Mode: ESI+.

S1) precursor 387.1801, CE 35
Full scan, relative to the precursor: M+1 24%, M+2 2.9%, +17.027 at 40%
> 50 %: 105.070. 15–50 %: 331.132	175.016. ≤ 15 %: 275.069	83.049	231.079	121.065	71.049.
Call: Tentatively Cc1ccc(C2OC3COC(c4ccc(C)cc4)OC3C(C(O)CO)O2)cc1 (C22H26O6, [M+H]+). RT = 60 s.
Fragment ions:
- 105.070 C8H9+
- 83.049 C5H7O+
Chance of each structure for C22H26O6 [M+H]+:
- Cc1ccc(C2OC3COC(c4ccc(C)cc4)OC3C(C(O)CO)O2)cc1 0.50
- Cc1ccc(C2OCC(C(O)C(O)C3COC(c4ccc(C)cc4)O3)O2)cc1 0.05
- something else 0.45

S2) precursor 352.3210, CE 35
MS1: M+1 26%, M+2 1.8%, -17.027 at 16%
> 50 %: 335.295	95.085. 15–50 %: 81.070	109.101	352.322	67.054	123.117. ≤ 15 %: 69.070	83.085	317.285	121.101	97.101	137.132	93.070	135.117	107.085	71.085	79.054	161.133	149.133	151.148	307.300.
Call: Likely formula C22H38O2 ([M+NH4]+, ion C22H42NO2+). RT = 55 s.
Fragment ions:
- 352.322 precursor
- 335.295 C22H39O2+ loss of NH3
- 317.285 C22H37O+ loss of H2O + NH3
- 307.300 C21H39O+ loss of CH3NO
- 161.133 C12H17+ loss of C10H25NO2
- 151.148 C11H19+
- 149.133 C11H17+
- 137.132 C10H17+
- 135.117 C10H15+
- 123.117 C9H15+
- 121.101 C9H13+
- 109.101 C8H13+
- 107.085 C8H11+
- 97.101 C7H13+
- 95.085 C7H11+
- 93.070 C7H9+
- 83.085 C6H11+
- 81.070 C6H9+
- 79.054 C6H7+
- 71.085 C5H11+
- 69.070 C5H9+
- 67.054 C5H7+

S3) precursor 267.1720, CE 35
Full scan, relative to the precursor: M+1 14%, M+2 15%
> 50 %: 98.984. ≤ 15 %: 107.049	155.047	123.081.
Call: [M+H]+ of C12H27O4P, probably Tributyl phosphate, CCCCOP(=O)(OCCCC)OCCCC. Class: Organic phosphoric acids and derivatives. RT = 53 s.
Fragment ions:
- 155.047 C4H12O4P+ loss of C8H16
- 107.049 C7H7O+ loss of C5H21O3P
- 98.984 H4O4P+ loss of C12H24
Chance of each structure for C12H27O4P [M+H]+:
- Tributyl phosphate, CCCCOP(=O)(OCCCC)OCCCC 0.89
- something else 0.11

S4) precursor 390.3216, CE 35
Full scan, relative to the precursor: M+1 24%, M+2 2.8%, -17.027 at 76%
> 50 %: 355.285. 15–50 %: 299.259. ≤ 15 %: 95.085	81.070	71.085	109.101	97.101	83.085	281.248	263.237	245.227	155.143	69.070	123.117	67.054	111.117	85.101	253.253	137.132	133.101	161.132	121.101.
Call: Probably MG 18:1;O, C21H40O5, as [M+NH4]+. RT = 58 s.
Fragment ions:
- 355.285 C21H39O4+ loss of H2O + NH3
- 299.259 C18H35O3+ loss of C3H9NO2
- 281.248 C18H33O2+ loss of C3H11NO3
- 263.237 C18H31O+ loss of C3H13NO4
- 245.227 C18H29+ loss of C3H15NO5
- 155.143 C10H19O+
- 123.117 C9H15+
- 109.101 C8H13+
- 97.101 C7H13+
- 95.085 C7H11+
- 83.085 C6H11+
- 81.070 C6H9+
- 71.085 C5H11+
- 69.070 C5H9+
- 67.054 C5H7+

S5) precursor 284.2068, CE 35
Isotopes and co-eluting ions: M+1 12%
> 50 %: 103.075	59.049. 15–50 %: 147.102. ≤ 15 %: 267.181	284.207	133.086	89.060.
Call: Likely 2,5,8,11,14,17-Hexaoxaoctadecane, COCCOCCOCCOCCOCCOC or a close isomer (C12H26O6, [M+NH4]+). RT = 61 s.
Fragment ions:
- 284.207 precursor
- 267.181 C12H27O6+ loss of NH3
- 147.102 C7H15O3+ loss of C5H15NO3
- 133.086 C6H13O3+ loss of C6H17NO3
- 103.075 C5H11O2+ loss of C7H19NO4
- 59.049 C3H7O+
Chance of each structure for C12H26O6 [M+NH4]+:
- 2,5,8,11,14,17-Hexaoxaoctadecane, COCCOCCOCCOCCOCCOC 0.45
- something else 0.55

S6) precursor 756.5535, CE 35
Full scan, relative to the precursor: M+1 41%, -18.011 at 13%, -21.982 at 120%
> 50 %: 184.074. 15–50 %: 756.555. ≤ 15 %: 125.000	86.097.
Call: Likely formula C42H78NO8P ([M+H]+, ion C42H79NO8P+). RT = 64 s.
Fragment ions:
- 756.555 precursor
- 184.074 C5H15NO4P+
- 125.000 C2H6O4P+
- 86.097 C5H12N+

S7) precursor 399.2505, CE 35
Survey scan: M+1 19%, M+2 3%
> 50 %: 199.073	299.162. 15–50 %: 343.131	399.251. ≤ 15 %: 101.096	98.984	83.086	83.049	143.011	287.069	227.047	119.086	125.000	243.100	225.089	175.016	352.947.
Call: Likely Tri(butoxyethyl)phosphate, CCCCOCCOP(=O)(OCCOCCCC)OCCOCCCC or a close isomer (C18H39O7P, [M+H]+). Class: Organic phosphoric acids and derivatives. RT = 52 s.
Fragment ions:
- 399.251 precursor
- 299.162 C12H28O6P+ loss of C6H12O
- 199.073 C6H16O5P+
- 143.011 C2H8O5P+
- 125.000 C2H6O4P+
- 119.086 C9H11+
- 101.096 C6H13O+
- 98.984 H4O4P+
- 83.086 C6H11+
- 83.049 C5H7O+
Chance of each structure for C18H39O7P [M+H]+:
- Tri(butoxyethyl)phosphate, CCCCOCCOP(=O)(OCCOCCCC)OCCOCCCC 0.44
- something else 0.56

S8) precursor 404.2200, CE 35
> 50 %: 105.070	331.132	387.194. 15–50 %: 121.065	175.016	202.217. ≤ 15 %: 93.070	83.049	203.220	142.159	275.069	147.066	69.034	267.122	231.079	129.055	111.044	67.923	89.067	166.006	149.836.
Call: Losses from the precursor: NH3 to 387.194. Low-mass fragments fit 147.066 C6H11O4+, 142.159 C9H20N+, 121.065 C8H9O+, 105.070 C8H9+, 93.070 C7H9+, 83.049 C5H7O+, 69.034 C4H5O+. Candidate ion formulas, none certain: C19H35NO6P+, score 0.18. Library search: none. The spectrum may be mixed. RT = 62 s

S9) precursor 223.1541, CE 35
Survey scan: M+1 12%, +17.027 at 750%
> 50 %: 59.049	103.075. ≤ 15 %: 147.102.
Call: [M+H]+ of C10H22O5, probably Tetraglyme, COCCOCCOCCOCCOC. Class: Organooxygen compounds. RT = 60 s.
Fragment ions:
- 103.075 C5H11O2+ (*CCOCCOC)
- 59.049 C3H7O+ loss of C7H16O4
Chance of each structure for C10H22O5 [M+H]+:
- Tetraglyme, COCCOCCOCCOCCOC 0.78
- something else 0.22

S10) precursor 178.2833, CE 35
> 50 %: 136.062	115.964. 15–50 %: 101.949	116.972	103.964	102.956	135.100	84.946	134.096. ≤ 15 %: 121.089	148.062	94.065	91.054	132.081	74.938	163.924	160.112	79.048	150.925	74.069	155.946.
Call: No confident formula. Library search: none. RT = 68 s

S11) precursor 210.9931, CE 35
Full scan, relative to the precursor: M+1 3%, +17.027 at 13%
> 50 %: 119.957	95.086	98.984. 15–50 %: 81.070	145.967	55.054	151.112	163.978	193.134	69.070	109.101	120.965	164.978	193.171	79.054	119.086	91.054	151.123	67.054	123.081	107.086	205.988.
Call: Likely inorganic or metal-containing ion. This scan alone may not settle the call. RT = 54 s

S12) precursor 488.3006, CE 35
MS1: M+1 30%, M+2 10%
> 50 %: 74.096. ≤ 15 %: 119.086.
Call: Best ion formula, uncertain: C28H42NO6+. RT = 59 s.
Fragment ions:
- 119.086 C9H11+
- 74.096 C4H12N+

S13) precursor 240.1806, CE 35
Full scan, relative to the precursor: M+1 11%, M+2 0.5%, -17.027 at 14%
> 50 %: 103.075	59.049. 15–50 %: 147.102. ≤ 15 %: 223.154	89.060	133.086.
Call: Tentatively Tetraglyme, COCCOCCOCCOCCOC (C10H22O5, [M+NH4]+). RT = 59 s.
Fragment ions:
- 223.154 C10H23O5+ loss of NH3
- 147.102 C7H15O3+ loss of C3H11NO2
- 103.075 C5H11O2+ loss of C5H15NO3
- 59.049 C3H7O+ loss of C7H19NO4
Chance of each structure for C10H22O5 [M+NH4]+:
- Tetraglyme, COCCOCCOCCOCCOC 0.61
- something else 0.39

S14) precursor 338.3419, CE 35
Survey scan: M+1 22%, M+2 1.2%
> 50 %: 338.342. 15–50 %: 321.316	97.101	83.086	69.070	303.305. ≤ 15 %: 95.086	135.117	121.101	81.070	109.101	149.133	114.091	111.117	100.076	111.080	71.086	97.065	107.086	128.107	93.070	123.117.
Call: Likely formula C22H43NO ([M+H]+, ion C22H44NO+). Class: Fatty Acyls. RT = 54 s.
Fragment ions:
- 338.342 precursor
- 321.316 C22H41O+ loss of NH3
- 303.305 C22H39+ loss of H2O + NH3
- 149.133 C11H17+ loss of C11H27NO
- 135.117 C10H15+
- 128.107 C7H14NO+
- 123.117 C9H15+
- 121.101 C9H13+
- 114.091 C6H12NO+
- 111.117 C8H15+
- 111.080 C7H11O+
- 109.101 C8H13+
- 107.086 C8H11+
- 100.076 C5H10NO+
- 97.101 C7H13+
- 97.065 C6H9O+
- 95.086 C7H11+
- 93.070 C7H9+
- 83.086 C6H11+
- 81.070 C6H9+
- 71.086 C5H11+
- 69.070 C5H9+

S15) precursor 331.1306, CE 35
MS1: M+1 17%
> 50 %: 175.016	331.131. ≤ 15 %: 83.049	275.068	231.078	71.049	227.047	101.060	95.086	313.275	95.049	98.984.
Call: Losses from the precursor: C4H8 to 275.068. Candidate ion formulas, none certain: C15H24O6P+, score 0.79; C20H20NaO3+, score 0.11. The first would be C15H23O6P as [M+H]+. If C15H24O6P+: assigned ions: 275.068 C11H16O6P+, 231.078 C10H16O4P+, 227.047 C10H12O4P+, 175.016 C6H8O4P+, 101.060 C5H9O2+, 83.049 C5H7O+, 71.049 C4H7O+. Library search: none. RT = 62 s

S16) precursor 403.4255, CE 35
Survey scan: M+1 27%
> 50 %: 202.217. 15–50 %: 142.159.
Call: Best ion formula, uncertain: C24H55N2O2+. RT = 65 s.
Fragment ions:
- 202.217 C12H28NO+
- 142.159 C9H20N+

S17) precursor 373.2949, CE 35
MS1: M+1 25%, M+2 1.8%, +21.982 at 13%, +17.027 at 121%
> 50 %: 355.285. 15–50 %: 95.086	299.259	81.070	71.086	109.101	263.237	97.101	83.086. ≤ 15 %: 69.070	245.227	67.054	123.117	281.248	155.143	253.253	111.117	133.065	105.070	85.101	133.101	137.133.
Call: A weak lead: MG 18:1;O, C21H40O5, [M+H]+. RT = 58 s.
Fragment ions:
- 355.285 C21H39O4+ loss of H2O
- 299.259 C18H35O3+ loss of C3H6O2
- 281.248 C18H33O2+ loss of C3H8O3
- 263.237 C18H31O+ loss of C3H10O4
- 253.253 C17H33O+ loss of C4H8O4
- 245.227 C18H29+ loss of C3H12O5
- 155.143 C10H19O+
- 137.133 C10H17+
- 133.101 C10H13+
- 133.065 C9H9O+
- 123.117 C9H15+
- 111.117 C8H15+
- 109.101 C8H13+
- 105.070 C8H9+
- 97.101 C7H13+
- 95.086 C7H11+
- 85.101 C6H13+
- 83.086 C6H11+
- 81.070 C6H9+
- 71.086 C5H11+
- 69.070 C5H9+
- 67.054 C5H7+

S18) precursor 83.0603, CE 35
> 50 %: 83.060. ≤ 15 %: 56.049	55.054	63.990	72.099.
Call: Likely formula C4H6N2 ([M+H]+, ion C4H7N2+). This scan alone may not settle the call. RT = 59 s.
Fragment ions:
- 83.060 precursor
- 56.049 C3H6N+ loss of HCN
Chance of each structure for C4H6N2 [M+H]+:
- Fomepizole, Cc1cn[nH]c1 0.31
- 4-methylimidazole, Cc1cnc[nH]1 0.05
- N-methylpyrazole, Cn1cccn1 0.03
- 5-methyl-1H-pyrazole, Cc1ccn[nH]1 0.03
- 1-Methylimidazole, Cn1ccnc1 0.03
- something else 0.55

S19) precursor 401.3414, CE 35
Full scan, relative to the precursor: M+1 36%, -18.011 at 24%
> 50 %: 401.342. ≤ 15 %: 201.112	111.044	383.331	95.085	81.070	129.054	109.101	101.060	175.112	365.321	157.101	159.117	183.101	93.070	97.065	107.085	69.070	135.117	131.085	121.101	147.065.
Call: Likely formula C27H44O2 ([M+H]+, ion C27H45O2+). Class: Steroids and steroid derivatives. RT = 56 s.
Fragment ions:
- 401.342 precursor
- 383.331 C27H43O+ loss of H2O
- 365.321 C27H41+ loss of 2 H2O
- 175.112 C12H15O+
- 159.117 C12H15+
- 157.101 C12H13+
- 135.117 C10H15+
- 131.085 C10H11+
- 121.101 C9H13+
- 111.044 C6H7O2+
- 109.101 C8H13+
- 107.085 C8H11+
- 101.060 C5H9O2+
- 97.065 C6H9O+
- 95.085 C7H11+
- 93.070 C7H9+
- 81.070 C6H9+
- 69.070 C5H9+
Chance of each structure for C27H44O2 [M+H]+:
- CC(C)CCCC(C)C1CCC2C3CC(O)C4CC(=O)C=CC4(C)C3CCC12C 0.18
- 7-Oxocholesterol, CC(C)CCCC(C)C1CCC2C3C(=O)C=C4CC(O)CCC4(C)C3CCC12C 0.17
- CCCCCCCCC1CCC2C3C(=O)C=C4CC(O)CCC4(C)C3CCC12C 0.07
- CC(C)CCCC(C)C1CCC2C3CCC4C(O)C(=O)C=CC4(C)C3CCC12C 0.03
- something else 0.55

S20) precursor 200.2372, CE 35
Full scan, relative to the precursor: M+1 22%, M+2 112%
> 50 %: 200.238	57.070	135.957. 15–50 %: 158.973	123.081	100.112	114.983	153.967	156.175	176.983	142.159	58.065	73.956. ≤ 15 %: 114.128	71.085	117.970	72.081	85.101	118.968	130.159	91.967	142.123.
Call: Best ion formula, uncertain: C13H30N+. RT = 67 s

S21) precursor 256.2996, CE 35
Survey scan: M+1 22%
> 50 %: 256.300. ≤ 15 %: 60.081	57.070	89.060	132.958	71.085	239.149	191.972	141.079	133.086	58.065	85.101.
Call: Likely Trimethyltetradecylammonium, CCCCCCCCCCCCCC[N+](C)(C)C or a close isomer (C17H38N, [M]+). Class: Organonitrogen compounds. RT = 66 s.
Fragment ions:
- 256.300 precursor
- 85.101 C6H13+ loss of C11H25N
- 71.085 C5H11+ loss of C12H27N
- 60.081 C3H10N+ loss of C14H28
- 58.065 C3H8N+ loss of C14H30
- 57.070 C4H9+ loss of C13H29N
Chance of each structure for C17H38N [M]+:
- Trimethyltetradecylammonium, CCCCCCCCCCCCCC[N+](C)(C)C 0.86
- something else 0.14

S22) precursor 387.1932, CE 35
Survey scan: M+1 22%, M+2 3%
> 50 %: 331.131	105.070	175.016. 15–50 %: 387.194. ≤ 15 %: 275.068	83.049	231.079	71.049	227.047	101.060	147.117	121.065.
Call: Losses from the precursor: C4H8 to 331.131. Candidate ion formulas, none certain: C19H32O6P+, score 0.80; C24H28NaO3+, score 0.11. The first would be C19H31O6P as [M+H]+. If C19H32O6P+: fragment formulas: 331.131 C15H24O6P+, 275.068 C11H16O6P+, 231.079 C10H16O4P+, 227.047 C10H12O4P+, 175.016 C6H8O4P+, 105.070 C8H9+, 101.060 C5H9O2+, 83.049 C5H7O+, 71.049 C4H7O+. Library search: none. RT = 60 s

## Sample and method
Sample origin: Homo sapiens
Acquired on: Thermo Orbitrap Fusion Lumos Tribrid
Clinical group: leukemia
Material: pre-infusion CD19 CAR-T cells
Method: HILIC positive mode
Run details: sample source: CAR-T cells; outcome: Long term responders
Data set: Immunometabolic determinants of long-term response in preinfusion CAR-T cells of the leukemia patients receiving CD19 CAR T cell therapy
